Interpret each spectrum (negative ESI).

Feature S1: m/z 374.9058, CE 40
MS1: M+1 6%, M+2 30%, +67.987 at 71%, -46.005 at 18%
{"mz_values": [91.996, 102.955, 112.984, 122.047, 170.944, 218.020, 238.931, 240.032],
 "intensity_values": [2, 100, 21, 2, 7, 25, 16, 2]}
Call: Likely salt cluster ion: C5H5O10ClNa5-. This scan alone may not settle the call. (p = 0.95). It comes off at 673 s.

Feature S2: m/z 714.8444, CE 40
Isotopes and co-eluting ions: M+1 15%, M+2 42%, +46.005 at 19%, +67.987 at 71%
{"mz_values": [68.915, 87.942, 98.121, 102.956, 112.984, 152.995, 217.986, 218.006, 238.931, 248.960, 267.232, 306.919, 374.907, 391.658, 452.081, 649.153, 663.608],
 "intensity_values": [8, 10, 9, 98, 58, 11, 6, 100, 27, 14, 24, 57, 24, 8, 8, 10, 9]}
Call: Likely salt cluster ion: C10H10O20ClNa10-. This scan alone may not settle the call. (p = 0.76). It comes off at 673 s.

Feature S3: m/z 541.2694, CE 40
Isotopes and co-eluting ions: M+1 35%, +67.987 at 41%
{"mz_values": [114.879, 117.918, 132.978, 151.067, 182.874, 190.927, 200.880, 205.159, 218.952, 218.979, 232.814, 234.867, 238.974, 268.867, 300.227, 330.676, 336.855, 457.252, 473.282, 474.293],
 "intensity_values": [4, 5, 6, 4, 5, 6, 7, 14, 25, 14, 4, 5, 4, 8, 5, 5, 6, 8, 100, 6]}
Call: Likely formula C28H43O4P ([M-H+HCOONa]-, ion C29H43NaO6P-). This ion alone may not settle the call. (p = 0.74). It comes off at 673 s.
Peak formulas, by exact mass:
  205.159 C14H21O-

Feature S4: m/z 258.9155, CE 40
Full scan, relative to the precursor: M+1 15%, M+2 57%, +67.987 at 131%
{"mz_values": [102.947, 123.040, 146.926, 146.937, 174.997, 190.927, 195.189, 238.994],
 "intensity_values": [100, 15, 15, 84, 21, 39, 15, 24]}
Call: Likely inorganic or metal-containing ion. This scan alone may not settle the call. (p = 0.78). It comes off at 673 s.

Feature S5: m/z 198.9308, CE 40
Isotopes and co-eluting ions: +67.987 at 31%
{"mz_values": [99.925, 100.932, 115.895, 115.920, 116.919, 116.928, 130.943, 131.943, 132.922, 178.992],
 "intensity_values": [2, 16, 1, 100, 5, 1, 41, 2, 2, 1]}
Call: Likely inorganic or metal-containing ion. (p = 0.80). It comes off at 674 s.

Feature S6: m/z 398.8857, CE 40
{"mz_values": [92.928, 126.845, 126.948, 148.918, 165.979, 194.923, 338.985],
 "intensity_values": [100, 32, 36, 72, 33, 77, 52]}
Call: Likely inorganic or metal-containing ion. (p = 0.65) The spectrum may be mixed. It comes off at 674 s.

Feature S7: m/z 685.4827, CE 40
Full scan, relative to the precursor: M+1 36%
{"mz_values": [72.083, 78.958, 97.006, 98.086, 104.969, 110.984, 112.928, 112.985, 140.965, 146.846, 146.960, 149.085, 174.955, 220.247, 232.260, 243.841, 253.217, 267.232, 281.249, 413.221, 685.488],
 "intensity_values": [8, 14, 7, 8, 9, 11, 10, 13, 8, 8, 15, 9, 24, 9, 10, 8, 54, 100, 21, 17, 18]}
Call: Likely formula C38H71O8P ([M-H]-, ion C38H70O8P-). (p = 0.93). It comes off at 675 s.
Chance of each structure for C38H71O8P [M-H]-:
  CCCCCCCC=CCCCCCCCC(=O)OCC(COP(=O)(O)OC)OC(=O)CCCCCCCC=CCCCCCCC 0.06
  not listed 0.94
Peak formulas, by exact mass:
  78.958 O3P-
  97.006 CH6O3P-
  110.984 CH4O4P-
  253.217 C16H29O2-
  267.232 C17H31O2-
  281.249 C18H33O2-

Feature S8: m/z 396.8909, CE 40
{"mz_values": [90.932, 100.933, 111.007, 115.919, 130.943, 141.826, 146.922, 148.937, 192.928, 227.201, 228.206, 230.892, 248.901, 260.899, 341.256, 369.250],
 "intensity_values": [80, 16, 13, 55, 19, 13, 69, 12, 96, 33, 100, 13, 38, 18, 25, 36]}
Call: Likely inorganic or metal-containing ion. This scan alone may not settle the call. (p = 0.78) The spectrum may be mixed. It comes off at 675 s.

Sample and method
Organism: Edwardsiella tarda
Acquired on: Agilent 6470A
Time: 5 h
Strain: ATCC 15947
Treatment: exogenous L-arginine
Medium: M9 minimal medium
Material: Bacterial cells
Sample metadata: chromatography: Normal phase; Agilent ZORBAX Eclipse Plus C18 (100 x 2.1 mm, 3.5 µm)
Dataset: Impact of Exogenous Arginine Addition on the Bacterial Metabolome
